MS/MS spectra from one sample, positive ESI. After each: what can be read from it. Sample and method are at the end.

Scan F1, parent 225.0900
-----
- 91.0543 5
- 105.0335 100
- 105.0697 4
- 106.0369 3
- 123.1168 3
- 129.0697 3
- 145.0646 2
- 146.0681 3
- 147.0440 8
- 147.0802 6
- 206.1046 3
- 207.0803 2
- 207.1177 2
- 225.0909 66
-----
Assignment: [M+H]+ of C15H12O2; a weak lead is Dibenzoylmethane, O=C(CC(=O)c1ccccc1)c1ccccc1 or something close to it. Confidence 0.54. RT 13.7 min.
Possible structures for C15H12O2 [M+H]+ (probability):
Dibenzoylmethane, O=C(CC(=O)c1ccccc1)c1ccccc1 0.41
none of these 0.59
Peak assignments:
91.0543 C7H7+ (C8H6O2 lost)
105.0335 C7H5O+ (C8H8O lost)
147.0440 C9H7O2+ (C6H6 lost)
225.0909 C15H13O2+ precursor

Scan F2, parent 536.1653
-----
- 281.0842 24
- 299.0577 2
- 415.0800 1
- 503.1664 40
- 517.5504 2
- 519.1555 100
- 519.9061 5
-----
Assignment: Reads as siloxane background ion. A better scan would help confirm this. Confidence 0.93. RT 14.4 min.

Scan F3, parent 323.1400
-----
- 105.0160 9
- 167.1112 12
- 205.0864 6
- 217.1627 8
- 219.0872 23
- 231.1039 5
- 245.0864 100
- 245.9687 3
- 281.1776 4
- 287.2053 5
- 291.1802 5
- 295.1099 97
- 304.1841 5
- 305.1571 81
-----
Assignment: Best ion formula, uncertain: C24H19O+. A better scan would help confirm this. Some main peaks are unassigned, so the spectrum may be mixed. RT 13.8 min.

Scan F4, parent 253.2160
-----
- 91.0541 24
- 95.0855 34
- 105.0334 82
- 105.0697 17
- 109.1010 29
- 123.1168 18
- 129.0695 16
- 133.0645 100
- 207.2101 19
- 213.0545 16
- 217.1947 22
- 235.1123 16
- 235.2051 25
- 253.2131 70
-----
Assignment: Ion formula C16H29O2+; adduct and structure open. RT 13.8 min.

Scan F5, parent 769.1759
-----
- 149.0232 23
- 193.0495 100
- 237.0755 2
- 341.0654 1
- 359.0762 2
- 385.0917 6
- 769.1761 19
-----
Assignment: Best ion formula, uncertain: C40H33O16+. Confidence 0.69. RT 13.8 min.
Possible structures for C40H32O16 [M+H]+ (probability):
O=C1OCCOC(=O)c2ccc(cc2)C(=O)OCCOC(=O)c2ccc(cc2)C(=O)OCCOC(=O)c2ccc(cc2)C(=O)OCCOC(=O)c2ccc1cc2 0.33
none of these 0.67
Peak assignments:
149.0232 C8H5O3+
193.0495 C10H9O4+
385.0917 C20H17O8+
769.1761 C40H33O16+ precursor

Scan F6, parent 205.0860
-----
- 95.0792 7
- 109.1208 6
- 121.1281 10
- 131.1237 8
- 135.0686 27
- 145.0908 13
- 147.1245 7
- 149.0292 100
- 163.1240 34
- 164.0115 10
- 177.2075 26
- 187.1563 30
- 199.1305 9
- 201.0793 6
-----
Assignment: Best ion formula, uncertain: C12H13O3+. A better scan would help confirm this. Some main peaks are unassigned, so the spectrum may be mixed. RT 14.4 min.

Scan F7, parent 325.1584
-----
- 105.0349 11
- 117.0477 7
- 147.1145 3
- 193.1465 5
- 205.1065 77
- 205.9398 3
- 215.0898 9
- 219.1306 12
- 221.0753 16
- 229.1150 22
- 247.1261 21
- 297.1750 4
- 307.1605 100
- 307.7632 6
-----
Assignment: Ion formula C24H21O+; adduct and structure open. A better scan would help confirm this. Some main peaks are unassigned, so the spectrum may be mixed. RT 14.5 min.

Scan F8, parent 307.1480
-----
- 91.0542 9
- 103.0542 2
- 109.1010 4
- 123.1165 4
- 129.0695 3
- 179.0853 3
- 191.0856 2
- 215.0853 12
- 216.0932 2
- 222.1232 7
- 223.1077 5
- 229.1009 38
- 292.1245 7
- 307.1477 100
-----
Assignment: Best ion formula, uncertain: C24H19+. Confidence 0.82. RT 14.5 min.
Peak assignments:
91.0542 C7H7+
103.0542 C8H7+
129.0695 C10H9+ (C14H10 lost)
179.0853 C14H11+ (C10H8 lost)
191.0856 C15H11+ (C9H8 lost)
215.0853 C17H11+ (C7H8 lost)
229.1009 C18H13+ (C6H6 lost)
292.1245 C23H16+•
307.1477 C24H19+ precursor

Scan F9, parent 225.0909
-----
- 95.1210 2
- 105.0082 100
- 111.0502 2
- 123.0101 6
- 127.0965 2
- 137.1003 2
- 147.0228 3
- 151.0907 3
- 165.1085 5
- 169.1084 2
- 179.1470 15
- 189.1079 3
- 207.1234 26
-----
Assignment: Ion formula C15H13O2+; adduct and structure open. A better scan would help confirm this. Some main peaks are unassigned, so the spectrum may be mixed. RT 14.8 min.

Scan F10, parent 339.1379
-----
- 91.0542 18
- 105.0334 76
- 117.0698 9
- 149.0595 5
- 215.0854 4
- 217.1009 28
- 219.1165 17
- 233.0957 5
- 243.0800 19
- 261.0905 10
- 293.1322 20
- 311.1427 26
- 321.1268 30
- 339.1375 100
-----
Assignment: Best ion formula, uncertain: C24H19O2+. Confidence 0.79. RT 13.9 min.
Peak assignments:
91.0542 C7H7+
105.0334 C7H5O+
117.0698 C9H9+
149.0595 C9H9O2+ (C15H10 lost)
215.0854 C17H11+ (C7H8O2 lost)
217.1009 C17H13+ (C7H6O2 lost)
219.1165 C17H15+ (C7H4O2 lost)
233.0957 C17H13O+ (C7H6O lost)
243.0800 C18H11O+ (C6H8O lost)
261.0905 C18H13O2+ (C6H6 lost)
293.1322 C23H17+ (CH2O2 lost)
311.1427 C23H19O+ (CO lost)
321.1268 C24H17O+ (H2O lost)
339.1375 C24H19O2+ precursor

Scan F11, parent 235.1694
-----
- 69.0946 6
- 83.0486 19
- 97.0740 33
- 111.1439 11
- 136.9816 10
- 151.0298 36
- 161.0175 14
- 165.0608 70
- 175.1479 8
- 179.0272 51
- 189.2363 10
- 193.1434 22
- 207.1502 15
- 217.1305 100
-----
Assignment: Ion formula C15H23O2+; adduct and structure open. A better scan would help confirm this. Some main peaks are unassigned, so the spectrum may be mixed. RT 13.9 min.

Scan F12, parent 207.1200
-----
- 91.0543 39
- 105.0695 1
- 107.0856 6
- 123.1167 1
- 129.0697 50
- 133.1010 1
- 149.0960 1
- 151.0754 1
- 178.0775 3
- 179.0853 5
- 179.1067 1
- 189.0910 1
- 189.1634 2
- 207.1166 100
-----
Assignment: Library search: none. Formula candidates: C13H19S+, score 0.58. Under C13H19S+: assigned ions: 129.0697 C10H9+, 107.0856 C8H11+, 91.0543 C7H7+. RT 14.5 min.

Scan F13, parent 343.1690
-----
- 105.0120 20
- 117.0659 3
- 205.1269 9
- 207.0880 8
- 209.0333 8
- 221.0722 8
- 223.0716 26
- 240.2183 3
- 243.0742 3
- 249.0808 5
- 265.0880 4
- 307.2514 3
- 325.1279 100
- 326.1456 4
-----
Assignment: Best ion formula, uncertain: C24H23O2+. A better scan would help confirm this. Some main peaks are unassigned, so the spectrum may be mixed. RT 13.7 min.

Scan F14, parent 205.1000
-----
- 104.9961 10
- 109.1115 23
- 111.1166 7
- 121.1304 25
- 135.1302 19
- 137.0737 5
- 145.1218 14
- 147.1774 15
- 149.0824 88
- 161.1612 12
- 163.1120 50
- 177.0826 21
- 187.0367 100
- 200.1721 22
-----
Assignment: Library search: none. No formula scored well. Fragments with one fitting formula: 111.1166 C8H15+. RT 13.4 min.

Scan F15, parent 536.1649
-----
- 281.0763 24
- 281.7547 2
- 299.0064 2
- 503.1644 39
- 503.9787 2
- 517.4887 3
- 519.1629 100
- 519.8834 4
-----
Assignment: Reads as siloxane background ion. A better scan would help confirm this. Confidence 0.93. RT 13.3 min.

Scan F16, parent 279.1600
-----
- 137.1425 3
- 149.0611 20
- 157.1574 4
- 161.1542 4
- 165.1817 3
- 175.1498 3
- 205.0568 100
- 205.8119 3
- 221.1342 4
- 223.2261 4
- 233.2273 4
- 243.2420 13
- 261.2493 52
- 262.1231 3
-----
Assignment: Ion formula C16H23O4+; adduct and structure open. A better scan would help confirm this. Some main peaks are unassigned, so the spectrum may be mixed. RT 14.2 min.

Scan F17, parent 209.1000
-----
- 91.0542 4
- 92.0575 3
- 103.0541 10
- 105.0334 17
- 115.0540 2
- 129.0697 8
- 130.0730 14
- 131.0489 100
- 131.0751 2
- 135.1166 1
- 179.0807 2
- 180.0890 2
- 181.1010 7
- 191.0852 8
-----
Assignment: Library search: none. Formula candidates: C12H17OS+, score 0.30. Fragments with one fitting formula: 103.0541 C8H7+. RT 13.4 min.

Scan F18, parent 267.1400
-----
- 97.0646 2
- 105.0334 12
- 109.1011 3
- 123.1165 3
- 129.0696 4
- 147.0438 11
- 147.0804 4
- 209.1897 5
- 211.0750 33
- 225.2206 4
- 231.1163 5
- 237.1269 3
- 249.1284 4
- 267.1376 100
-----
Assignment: Best ion formula, uncertain: C18H19O2+. Confidence 0.77. RT 14.1 min.
Peak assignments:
97.0646 C6H9O+ (C12H10O lost)
105.0334 C7H5O+ (C11H14O lost)
109.1011 C8H13+ (C10H6O2 lost)
129.0696 C10H9+ (C8H10O2 lost)
147.0438 C9H7O2+ (C9H12 lost)
147.0804 C10H11O+ (C8H8O lost)
211.0750 C14H11O2+ (C4H8 lost)
231.1163 C18H15+ (2 H2O lost)
237.1269 C17H17O+ (CH2O lost)
249.1284 C18H17O+ (H2O lost)
267.1376 C18H19O2+ precursor

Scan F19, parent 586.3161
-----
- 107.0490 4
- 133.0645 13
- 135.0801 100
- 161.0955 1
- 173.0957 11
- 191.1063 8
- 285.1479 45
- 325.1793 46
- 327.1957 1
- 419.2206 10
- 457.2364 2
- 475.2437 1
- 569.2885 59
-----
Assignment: [M+NH4]+ of C36H40O6; a weak lead is CC(C)(c1ccc(O)cc1)c1ccc(OCC(O)COc2ccc(C(C)(C)c3ccc(OCC4CO4)cc3)cc2)cc1 or something close to it. Confidence 0.50. RT 14.8 min.
Possible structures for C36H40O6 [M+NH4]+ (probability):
CC(C)(c1ccc(O)cc1)c1ccc(OCC(O)COc2ccc(C(C)(C)c3ccc(OCC4CO4)cc3)cc2)cc1 0.39
CC1(C)c2ccc(cc2)OCC(O)COc2ccc(cc2)C(C)(C)c2ccc(cc2)OCC(O)COc2ccc1cc2 0.32
none of these 0.29
Peak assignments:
133.0645 C9H9O+
135.0801 C9H11O+
173.0957 C12H13O+
191.1063 C12H15O2+
285.1479 C18H21O3+
325.1793 C21H25O3+
419.2206 C27H31O4+ (C9H13NO2 lost)
569.2885 C36H41O6+ (NH3 lost)

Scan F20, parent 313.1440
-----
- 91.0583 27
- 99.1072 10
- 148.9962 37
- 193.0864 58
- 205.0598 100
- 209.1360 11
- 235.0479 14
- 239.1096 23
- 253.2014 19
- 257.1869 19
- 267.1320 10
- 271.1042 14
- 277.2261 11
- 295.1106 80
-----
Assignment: Best ion formula, uncertain: C19H21O4+. A better scan would help confirm this. Some main peaks are unassigned, so the spectrum may be mixed. RT 14.3 min.

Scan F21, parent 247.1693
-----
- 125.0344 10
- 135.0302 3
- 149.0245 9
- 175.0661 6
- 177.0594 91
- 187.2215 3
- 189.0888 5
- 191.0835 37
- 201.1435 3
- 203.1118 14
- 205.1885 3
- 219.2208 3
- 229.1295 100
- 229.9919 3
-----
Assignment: Ion formula C16H23O2+; adduct and structure open. A better scan would help confirm this. Some main peaks are unassigned, so the spectrum may be mixed. RT 13.7 min.

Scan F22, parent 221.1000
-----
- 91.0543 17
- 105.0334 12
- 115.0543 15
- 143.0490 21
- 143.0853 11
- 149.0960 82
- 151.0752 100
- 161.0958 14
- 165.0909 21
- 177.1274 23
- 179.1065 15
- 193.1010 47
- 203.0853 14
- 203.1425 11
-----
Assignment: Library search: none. No formula scored well. Fragments with one fitting formula: 143.0853 C11H11+, 115.0543 C9H7+, 91.0543 C7H7+. RT 14.1 min.

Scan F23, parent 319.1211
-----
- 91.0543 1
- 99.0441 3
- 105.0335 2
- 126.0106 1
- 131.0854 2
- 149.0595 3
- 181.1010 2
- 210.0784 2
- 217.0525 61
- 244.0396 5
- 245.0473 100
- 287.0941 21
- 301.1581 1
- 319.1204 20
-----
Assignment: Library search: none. Formula candidates: C17H20ClN2O2+, score 0.38. Mass differences fit CH4O to 287.0941. RT 13.6 min.

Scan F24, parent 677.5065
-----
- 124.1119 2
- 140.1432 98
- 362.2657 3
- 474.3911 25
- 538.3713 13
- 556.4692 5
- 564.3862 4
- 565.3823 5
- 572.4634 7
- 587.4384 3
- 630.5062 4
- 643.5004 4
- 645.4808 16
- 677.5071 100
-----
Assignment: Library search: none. Formula candidates: C39H69N2O7+, score 0.09. Mass differences fit CH4O to 645.4808. Fragments with one fitting formula: 140.1432 C9H18N+. RT 14.2 min.

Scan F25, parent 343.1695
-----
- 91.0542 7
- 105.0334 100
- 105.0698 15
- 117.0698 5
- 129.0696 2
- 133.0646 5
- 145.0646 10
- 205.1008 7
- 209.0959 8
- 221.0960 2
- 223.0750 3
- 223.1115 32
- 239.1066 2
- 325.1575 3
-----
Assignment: Likely formula C24H22O2 ([M+H]+, ion C24H23O2+). Confidence 0.75. RT 14.8 min.
Possible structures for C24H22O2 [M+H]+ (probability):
1,3,6-triphenylhexane-1,6-dione, O=C(CCC(CC(=O)c1ccccc1)c1ccccc1)c1ccccc1 0.09
O=C(CC(C(=O)CCc1ccccc1)c1ccccc1)c1ccccc1 (in silico) 0.05
none of these 0.86
Peak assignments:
91.0542 C7H7+
105.0334 C7H5O+
105.0698 C8H9+
117.0698 C9H9+
133.0646 C9H9O+
145.0646 C10H9O+ (C14H14O lost)
205.1008 C16H13+ (C8H10O2 lost)
209.0959 C15H13O+ (C9H10O lost)
223.1115 C16H15O+ (C8H8O lost)

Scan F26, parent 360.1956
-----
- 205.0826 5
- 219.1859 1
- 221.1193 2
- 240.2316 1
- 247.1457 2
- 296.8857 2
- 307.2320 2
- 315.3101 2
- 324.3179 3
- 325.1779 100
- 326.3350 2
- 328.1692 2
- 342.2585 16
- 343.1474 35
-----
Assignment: Best ion formula, uncertain: C24H26NO2+. A better scan would help confirm this. Some main peaks are unassigned, so the spectrum may be mixed. RT 14.3 min.

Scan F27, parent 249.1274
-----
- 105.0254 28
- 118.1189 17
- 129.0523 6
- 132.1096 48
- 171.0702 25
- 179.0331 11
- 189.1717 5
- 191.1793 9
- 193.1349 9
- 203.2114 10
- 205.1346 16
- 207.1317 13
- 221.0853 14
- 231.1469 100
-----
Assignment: Ion formula C18H17O+; adduct and structure open. A better scan would help confirm this. Some main peaks are unassigned, so the spectrum may be mixed. RT 13.3 min.

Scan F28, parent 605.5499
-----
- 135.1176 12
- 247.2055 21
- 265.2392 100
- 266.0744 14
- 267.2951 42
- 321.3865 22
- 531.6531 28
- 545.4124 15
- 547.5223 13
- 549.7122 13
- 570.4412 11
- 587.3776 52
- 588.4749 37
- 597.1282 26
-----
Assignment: Best ion formula, uncertain: C39H73O4+. Some main peaks are unassigned, so the spectrum may be mixed. RT 13.3 min.

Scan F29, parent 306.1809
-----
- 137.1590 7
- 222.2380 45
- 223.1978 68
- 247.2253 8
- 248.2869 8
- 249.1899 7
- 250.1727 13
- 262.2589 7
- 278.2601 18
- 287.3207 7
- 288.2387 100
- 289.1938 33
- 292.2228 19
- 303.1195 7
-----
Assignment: Best ion formula, uncertain: C16H24N3O3+. A better scan would help confirm this. Some main peaks are unassigned, so the spectrum may be mixed. RT 14.7 min.

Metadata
Source: Homo sapiens
MS platform: LTQ Orbitrap Velos
Extract: MPLEx chloroform/methanol, lipid phase
Time: 0 h
Treatment: icMERS-CoV infection
Material: primary human airway epithelial cells
Method: lipidomics, positive mode, LC-MS/MS, LTQ Orbitrap Velos
Dataset: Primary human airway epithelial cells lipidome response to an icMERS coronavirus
